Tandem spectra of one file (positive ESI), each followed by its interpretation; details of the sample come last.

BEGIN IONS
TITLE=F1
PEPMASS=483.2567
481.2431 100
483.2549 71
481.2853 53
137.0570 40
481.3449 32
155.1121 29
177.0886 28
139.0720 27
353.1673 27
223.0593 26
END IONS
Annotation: No annotation. Observed at 13.7 min.

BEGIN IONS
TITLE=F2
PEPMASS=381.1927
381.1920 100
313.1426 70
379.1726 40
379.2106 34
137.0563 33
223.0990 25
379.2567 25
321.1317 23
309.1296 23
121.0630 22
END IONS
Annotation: Ion formula probably C20H29O7+. This scan alone may not settle the call. Some main peaks are unassigned, so the spectrum may be mixed. Observed at 13.7 min.

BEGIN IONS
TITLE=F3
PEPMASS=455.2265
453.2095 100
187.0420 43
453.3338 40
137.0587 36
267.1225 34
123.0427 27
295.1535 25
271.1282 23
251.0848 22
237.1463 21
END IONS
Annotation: Unassigned. Observed at 13.7 min.

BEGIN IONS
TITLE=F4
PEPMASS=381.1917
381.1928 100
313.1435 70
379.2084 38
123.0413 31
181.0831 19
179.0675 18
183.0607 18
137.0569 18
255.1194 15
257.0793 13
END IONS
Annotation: Ion formula probably C20H29O7+. This scan alone may not settle the call. Some main peaks are unassigned, so the spectrum may be mixed. Observed at 13.7 min.

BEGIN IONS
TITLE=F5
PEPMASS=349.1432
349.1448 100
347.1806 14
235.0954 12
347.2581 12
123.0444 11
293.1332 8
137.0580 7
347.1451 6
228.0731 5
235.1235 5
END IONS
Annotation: By mass alone: 123.0444 C7H7O2+. Observed at 13.7 min.

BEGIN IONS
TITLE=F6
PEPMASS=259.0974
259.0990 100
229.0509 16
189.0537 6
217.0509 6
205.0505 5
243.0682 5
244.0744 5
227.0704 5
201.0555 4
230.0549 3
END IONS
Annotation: Precursor loses CH4O to 227.0704, C3H6 to 217.0509. Observed at 13.7 min.

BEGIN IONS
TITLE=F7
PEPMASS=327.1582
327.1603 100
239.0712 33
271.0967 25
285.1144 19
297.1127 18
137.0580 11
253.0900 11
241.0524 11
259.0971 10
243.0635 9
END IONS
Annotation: Composition C20H23O4+; not identified further. This scan alone may not settle the call. Observed at 13.7 min.

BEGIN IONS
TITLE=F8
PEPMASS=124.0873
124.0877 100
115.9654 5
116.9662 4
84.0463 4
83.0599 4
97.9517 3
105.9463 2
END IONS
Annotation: Composition C6H10N3+; not identified further. This scan alone may not settle the call. Observed at 13.8 min.

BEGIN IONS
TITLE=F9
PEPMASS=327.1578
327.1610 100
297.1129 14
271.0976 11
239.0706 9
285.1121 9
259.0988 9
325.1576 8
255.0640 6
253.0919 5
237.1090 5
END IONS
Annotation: Composition C20H23O4+; not identified further. This scan alone may not settle the call. Observed at 13.8 min.

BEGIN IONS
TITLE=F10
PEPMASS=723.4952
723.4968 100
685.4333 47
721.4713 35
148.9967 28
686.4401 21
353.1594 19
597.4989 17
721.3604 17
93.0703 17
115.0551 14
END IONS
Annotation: Ion formula probably C39H73NaO8P+. This scan alone may not settle the call. Observed at 13.8 min.

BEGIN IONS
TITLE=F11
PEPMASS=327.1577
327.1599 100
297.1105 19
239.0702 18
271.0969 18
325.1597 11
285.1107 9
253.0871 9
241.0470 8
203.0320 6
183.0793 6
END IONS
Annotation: Composition C20H23O4+; not identified further. This scan alone may not settle the call. Observed at 13.8 min.

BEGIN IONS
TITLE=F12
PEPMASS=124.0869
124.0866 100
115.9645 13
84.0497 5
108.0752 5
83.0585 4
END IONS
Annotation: Ion formula probably C6H10N3+. Observed at 13.8 min.

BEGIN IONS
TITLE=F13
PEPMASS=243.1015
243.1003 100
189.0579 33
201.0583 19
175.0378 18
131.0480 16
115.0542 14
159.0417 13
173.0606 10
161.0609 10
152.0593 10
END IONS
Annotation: Composition C15H15O3+; not identified further. Observed at 13.8 min.

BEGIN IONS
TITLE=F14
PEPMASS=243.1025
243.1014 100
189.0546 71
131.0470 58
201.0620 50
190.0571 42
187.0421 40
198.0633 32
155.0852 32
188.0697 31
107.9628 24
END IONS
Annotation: Ion formula probably C15H15O3+. Some main peaks are unassigned, so the spectrum may be mixed. Observed at 13.8 min.

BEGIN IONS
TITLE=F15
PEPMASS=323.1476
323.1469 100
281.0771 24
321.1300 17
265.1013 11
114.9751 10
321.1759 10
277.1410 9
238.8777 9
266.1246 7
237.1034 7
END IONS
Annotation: Ion formula probably C15H24NaO6+. This spectrum alone may not be enough to confirm it. Observed at 13.8 min.

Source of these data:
Organism or sample type: Citrus sinensis
MS platform: maXis 4G
Preparation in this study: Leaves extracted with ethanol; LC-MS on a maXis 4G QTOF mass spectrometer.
Method: maXis 4G LC-MS
Extract: ethanol
Material: leaf
Study: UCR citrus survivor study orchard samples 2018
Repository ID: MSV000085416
